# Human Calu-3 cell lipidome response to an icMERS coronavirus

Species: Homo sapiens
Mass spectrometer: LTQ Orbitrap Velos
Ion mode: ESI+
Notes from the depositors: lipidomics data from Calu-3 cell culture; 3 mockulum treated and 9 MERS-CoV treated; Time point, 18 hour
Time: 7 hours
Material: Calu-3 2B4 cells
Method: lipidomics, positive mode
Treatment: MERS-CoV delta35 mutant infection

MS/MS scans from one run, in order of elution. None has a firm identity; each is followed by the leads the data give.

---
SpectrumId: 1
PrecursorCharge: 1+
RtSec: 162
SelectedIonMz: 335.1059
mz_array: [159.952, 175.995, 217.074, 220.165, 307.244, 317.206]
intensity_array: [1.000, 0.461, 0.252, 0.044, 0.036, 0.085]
Ion formula probably C16H19N2O4S+. This scan alone may not settle the call. Some main peaks are unassigned, so the spectrum may be mixed.

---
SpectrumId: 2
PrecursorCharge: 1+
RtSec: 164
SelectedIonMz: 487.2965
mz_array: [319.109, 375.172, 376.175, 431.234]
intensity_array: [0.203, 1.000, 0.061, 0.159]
[M+H]+ of C29H43O4P; best candidate, uncertain: CC(C)(C)c1cc2c(c(C(C)(C)C)c1)OP(=O)(O)Oc1c(cc(C(C)(C)C)cc1C(C)(C)C)C2. Class: Organic phosphoric acids and derivatives. Estimated probability 0.53.
Possible structures for C29H43O4P [M+H]+ (probability): CC(C)(C)c1cc2c(c(C(C)(C)C)c1)OP(=O)(O)Oc1c(cc(C(C)(C)C)cc1C(C)(C)C)C2: 0.53; CC(C)(C)c1ccc2c(C(C)(C)C)c1Cc1c(C(C)(C)C)ccc(c1C(C)(C)C)OP(=O)(O)O2: 0.04; COP1(=O)Oc2c(cc(C(C)(C)C)cc2C(C)(C)C)-c2cc(C(C)(C)C)cc(C(C)(C)C)c2O1: 0.04; CC(C)(C)c1cc2c(c(C(C)(C)C)c1)Cc1c(cc(C(C)(C)C)cc1C(C)(C)C)OP(=O)(O)O2: 0.04; other: 0.35
Peak formulas, by exact mass: 319.109 = C17H20O4P+; 375.172 = C21H28O4P+; 431.234 = C25H36O4P+ loss of C4H8

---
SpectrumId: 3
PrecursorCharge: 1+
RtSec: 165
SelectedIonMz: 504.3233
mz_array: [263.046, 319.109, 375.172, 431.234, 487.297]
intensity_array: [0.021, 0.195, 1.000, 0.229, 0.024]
C29H47NO4P+; most likely C29H43O4P as [M+NH4]+. No structure assigned. Estimated probability 0.74.
Possible structures for C29H43O4P [M+NH4]+ (probability): CC(C)(C)c1cc2c(c(C(C)(C)C)c1)OP(=O)(O)Oc1c(cc(C(C)(C)C)cc1C(C)(C)C)C2: 0.37; other: 0.63
Peak formulas, by exact mass: 319.109 = C17H20O4P+; 375.172 = C21H28O4P+; 431.234 = C25H36O4P+ loss of C4H11N

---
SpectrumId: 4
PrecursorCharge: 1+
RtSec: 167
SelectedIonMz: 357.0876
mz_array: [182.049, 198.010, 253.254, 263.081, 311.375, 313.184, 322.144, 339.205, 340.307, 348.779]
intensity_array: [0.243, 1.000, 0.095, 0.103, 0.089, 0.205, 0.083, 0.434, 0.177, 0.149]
[M+Na]+ of C16H18N2O4S; probably Penicillin G, CC1(C)SC2C(NC(=O)Cc3ccccc3)C(=O)N2C1C(=O)O or a near isomer. Class: Peptidomimetics. This scan alone may not settle the call. Estimated probability 0.71.
Possible structures for C16H18N2O4S [M+Na]+ (probability): Penicillin G, CC1(C)SC2C(NC(=O)Cc3ccccc3)C(=O)N2C1C(=O)O: 0.71; benzylpenillic acid, CC1(C)SC2C(C(=O)O)N=C(Cc3ccccc3)N2C1C(=O)O: 0.04; COC1(N=Cc2ccccc2)C(=O)N2C(C(=O)O)C(C)(C)SC21: 0.04; CC1(C)SC(C2N=C(Cc3ccccc3)OC2=O)NC1C(=O)O: 0.03; other: 0.18
Peak formulas, by exact mass: 198.010 = C10H7NaOS+•; 263.081 = C16H11N2O2+ loss of H7NaO2S

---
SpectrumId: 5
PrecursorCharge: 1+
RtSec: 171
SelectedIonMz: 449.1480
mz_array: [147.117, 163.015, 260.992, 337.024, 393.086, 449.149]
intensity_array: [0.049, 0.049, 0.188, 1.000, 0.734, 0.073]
[M+H]+ of C19H30O8P2; best candidate, uncertain: CC(C)(C)c1ccc(OP2(=O)OCC3(COP(=O)(O)OC3)CO2)c(C(C)(C)C)c1. Estimated probability 0.52.
Possible structures for C19H30O8P2 [M+H]+ (probability): CC(C)(C)c1ccc(OP2(=O)OCC3(COP(=O)(O)OC3)CO2)c(C(C)(C)C)c1: 0.52; other: 0.48
Peak formulas, by exact mass: 147.117 = C11H15+; 163.015 = C5H8O4P+; 260.992 = C5H11O8P2+; 337.024 = C11H15O8P2+; 393.086 = C15H23O8P2+ loss of C4H8; 449.149 = precursor

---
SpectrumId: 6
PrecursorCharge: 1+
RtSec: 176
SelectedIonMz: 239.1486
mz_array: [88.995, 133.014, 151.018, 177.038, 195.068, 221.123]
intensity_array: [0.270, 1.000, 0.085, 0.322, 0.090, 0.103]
The ion is C10H23O6+. This scan alone may not settle the call. Some main peaks are unassigned, so the spectrum may be mixed.

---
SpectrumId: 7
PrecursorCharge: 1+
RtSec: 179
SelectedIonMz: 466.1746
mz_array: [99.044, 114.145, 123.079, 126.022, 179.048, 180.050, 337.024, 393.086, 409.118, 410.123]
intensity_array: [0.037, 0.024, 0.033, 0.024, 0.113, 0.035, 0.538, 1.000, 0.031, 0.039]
Ranked ion formulas (unconfirmed): C28H24N3O4+ (74% of fragment height). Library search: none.

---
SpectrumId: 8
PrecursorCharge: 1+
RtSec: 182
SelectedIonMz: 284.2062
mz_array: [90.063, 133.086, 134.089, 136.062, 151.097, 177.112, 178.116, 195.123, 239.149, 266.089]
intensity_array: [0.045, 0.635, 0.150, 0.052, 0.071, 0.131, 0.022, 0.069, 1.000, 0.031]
[M+NH4]+ of C12H26O6; best candidate, uncertain: 3,6,9,12,15-Pentaoxaheptadecan-1-ol, CCOCCOCCOCCOCCOCCO. Class: Organooxygen compounds. Estimated probability 0.51.
Possible structures for C12H26O6 [M+NH4]+ (probability): 3,6,9,12,15-Pentaoxaheptadecan-1-ol, CCOCCOCCOCCOCCOCCO: 0.51; other: 0.49
Peak formulas, by exact mass: 133.086 = C6H13O3+; 151.097 = C6H15O4+; 195.123 = C8H19O5+ loss of C4H11NO; 239.149 = C10H23O6+ loss of C2H7N
